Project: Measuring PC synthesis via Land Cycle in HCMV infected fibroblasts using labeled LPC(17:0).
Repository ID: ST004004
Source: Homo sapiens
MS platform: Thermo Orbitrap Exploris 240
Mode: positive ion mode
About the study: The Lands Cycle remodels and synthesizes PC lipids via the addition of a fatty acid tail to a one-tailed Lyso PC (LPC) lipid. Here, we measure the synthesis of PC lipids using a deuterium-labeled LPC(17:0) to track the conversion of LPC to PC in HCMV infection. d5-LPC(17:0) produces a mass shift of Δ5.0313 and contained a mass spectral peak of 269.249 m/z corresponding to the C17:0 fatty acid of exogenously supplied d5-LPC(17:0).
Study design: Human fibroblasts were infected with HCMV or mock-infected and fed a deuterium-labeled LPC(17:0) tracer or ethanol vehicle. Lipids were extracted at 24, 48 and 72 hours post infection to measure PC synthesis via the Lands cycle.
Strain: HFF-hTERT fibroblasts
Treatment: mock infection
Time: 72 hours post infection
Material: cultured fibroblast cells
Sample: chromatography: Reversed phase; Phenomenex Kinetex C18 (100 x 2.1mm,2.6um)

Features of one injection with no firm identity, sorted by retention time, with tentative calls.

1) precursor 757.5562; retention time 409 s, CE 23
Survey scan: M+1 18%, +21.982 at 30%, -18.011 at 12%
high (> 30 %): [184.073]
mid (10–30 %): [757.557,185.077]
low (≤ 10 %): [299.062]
Probably PC 34:3, C42H78NO8P, as [M+H]+. What was isolated is the M+1 isotope of that ion.

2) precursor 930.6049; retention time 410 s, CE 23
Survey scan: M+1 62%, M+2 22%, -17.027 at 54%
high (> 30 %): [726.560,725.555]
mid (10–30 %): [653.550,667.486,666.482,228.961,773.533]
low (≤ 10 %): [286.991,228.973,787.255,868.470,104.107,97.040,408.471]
Peaks explained: 773.533 C42H78O10P+, 725.555 C42H77O9+, 228.973 C4H6O9P+. Best ion formula, uncertain: C49H89NO13P+.

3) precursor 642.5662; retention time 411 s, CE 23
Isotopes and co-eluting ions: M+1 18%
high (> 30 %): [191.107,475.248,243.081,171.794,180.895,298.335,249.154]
Best ion formula, uncertain: C38H76NO6+. A better scan would help confirm this.

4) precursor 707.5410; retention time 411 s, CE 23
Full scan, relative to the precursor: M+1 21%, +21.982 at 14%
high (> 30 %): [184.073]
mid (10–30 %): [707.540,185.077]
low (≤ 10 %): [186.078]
Probably PC 30:0, C38H76NO8P, as [M+H]+. What was isolated is the M+1 isotope of that ion.

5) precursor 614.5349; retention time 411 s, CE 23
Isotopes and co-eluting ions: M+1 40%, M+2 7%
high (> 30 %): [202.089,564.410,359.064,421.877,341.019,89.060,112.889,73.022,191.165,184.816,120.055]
Best ion formula, uncertain: C36H72NO6+. Much of the strong signal is not assigned to this ion.

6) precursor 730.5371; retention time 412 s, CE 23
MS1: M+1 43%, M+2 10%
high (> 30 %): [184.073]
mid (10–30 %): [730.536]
Likely formula C40H76NO8P ([M+H]+, ion C40H77NO8P+). Likely class: Glycerophospholipids.

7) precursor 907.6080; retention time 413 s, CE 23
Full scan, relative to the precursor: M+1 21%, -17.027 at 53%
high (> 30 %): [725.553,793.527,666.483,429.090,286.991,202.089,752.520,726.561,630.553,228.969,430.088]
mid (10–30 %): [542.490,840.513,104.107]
The ion is C47H89NO13P+. What was isolated is the M+1 isotope of that ion.

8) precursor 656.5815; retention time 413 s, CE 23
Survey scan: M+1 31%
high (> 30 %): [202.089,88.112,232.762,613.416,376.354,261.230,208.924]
Best ion formula, uncertain: C39H78NO6+. A better scan would help confirm this.
